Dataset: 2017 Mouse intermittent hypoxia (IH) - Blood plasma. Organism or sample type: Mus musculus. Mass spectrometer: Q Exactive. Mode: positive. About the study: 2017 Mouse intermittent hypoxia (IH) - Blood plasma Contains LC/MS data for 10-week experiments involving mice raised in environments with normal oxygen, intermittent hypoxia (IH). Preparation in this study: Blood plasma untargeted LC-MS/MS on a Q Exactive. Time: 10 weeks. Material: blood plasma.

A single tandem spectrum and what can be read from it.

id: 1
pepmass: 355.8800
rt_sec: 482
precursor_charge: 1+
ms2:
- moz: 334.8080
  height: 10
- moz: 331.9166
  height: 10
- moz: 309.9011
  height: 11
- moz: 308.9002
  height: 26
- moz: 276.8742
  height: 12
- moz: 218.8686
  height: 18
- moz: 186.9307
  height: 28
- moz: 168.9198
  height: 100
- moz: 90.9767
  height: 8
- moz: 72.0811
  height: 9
Reads as inorganic or metal-containing ion. Confidence 0.80.
